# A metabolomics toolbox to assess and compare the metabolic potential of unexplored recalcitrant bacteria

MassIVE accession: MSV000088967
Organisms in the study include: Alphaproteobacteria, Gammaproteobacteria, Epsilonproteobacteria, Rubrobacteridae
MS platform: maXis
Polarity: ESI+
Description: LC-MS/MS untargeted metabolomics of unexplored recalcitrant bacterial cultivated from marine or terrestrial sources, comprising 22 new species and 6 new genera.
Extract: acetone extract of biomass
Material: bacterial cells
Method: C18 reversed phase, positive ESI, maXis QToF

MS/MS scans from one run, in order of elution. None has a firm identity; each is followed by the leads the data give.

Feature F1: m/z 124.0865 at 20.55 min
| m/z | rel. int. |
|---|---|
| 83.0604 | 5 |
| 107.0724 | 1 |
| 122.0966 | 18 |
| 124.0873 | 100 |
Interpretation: The ion is C6H10N3+. A better scan would help confirm this.

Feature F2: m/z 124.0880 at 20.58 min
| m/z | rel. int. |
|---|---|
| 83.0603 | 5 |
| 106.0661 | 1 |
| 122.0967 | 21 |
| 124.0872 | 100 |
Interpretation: C6H10N3+; most likely C6H9N3 as [M+H]+. No structure assigned.

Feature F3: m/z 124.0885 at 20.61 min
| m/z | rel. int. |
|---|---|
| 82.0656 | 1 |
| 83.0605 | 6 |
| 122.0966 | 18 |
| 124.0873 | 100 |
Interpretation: Ion formula probably C6H10N3+.

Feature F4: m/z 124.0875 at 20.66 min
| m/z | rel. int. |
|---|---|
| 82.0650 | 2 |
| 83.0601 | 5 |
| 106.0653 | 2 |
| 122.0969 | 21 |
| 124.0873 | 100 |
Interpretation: Ion formula probably C6H10N3+.

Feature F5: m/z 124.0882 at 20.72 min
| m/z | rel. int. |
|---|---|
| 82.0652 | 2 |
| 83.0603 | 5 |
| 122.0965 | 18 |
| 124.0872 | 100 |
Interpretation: Ion formula probably C6H10N3+.

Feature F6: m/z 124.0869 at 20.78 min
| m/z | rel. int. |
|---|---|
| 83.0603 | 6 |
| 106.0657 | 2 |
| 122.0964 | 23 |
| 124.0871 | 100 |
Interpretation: Ion formula probably C6H10N3+.

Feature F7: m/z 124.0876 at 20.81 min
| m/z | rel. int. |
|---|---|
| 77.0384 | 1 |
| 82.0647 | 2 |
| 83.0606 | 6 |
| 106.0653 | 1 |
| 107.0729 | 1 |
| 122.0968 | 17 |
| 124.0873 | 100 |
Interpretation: Ion formula probably C6H10N3+.

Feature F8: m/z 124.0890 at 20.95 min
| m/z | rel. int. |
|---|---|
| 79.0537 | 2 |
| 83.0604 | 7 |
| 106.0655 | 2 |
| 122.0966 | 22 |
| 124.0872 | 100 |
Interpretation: C6H10N3+; most likely C6H9N3 as [M+H]+. No structure assigned.

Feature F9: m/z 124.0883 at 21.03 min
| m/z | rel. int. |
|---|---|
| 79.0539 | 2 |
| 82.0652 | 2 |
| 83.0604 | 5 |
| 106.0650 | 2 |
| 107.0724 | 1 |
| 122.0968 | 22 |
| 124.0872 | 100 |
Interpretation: Fragments with one fitting formula: 83.0604 C4H7N2+, 82.0652 C5H8N+, 79.0539 C6H7+. Formula: undetermined. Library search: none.

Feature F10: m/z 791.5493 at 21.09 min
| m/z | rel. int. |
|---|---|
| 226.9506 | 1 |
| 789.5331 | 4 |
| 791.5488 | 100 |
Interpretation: The ion is C40H80NaO13+. Another ion of the same compound would help confirm this.

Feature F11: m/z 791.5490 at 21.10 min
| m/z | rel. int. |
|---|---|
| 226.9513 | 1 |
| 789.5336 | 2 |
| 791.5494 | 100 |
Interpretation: The ion is C40H80NaO13+. Another ion of the same compound would help confirm this.

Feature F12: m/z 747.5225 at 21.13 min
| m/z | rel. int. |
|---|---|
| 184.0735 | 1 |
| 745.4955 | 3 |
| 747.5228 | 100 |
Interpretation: Ion formula probably C38H76NaO12+. Another ion of the same compound would help confirm this.

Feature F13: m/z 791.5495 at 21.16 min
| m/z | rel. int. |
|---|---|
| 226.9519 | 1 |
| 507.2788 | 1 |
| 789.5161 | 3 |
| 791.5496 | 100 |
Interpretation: Ion formula probably C40H80NaO13+. Another ion of the same compound would help confirm this.

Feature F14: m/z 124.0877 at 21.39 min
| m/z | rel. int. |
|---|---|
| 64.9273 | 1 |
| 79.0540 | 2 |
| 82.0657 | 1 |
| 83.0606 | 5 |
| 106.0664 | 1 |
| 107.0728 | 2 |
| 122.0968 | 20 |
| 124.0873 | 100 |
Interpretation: Ion formula probably C6H10N3+.

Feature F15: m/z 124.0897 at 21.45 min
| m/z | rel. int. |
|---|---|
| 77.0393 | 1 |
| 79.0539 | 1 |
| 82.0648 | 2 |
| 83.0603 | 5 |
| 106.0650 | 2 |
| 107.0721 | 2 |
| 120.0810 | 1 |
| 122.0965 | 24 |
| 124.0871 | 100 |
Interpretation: Formula: undetermined. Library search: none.
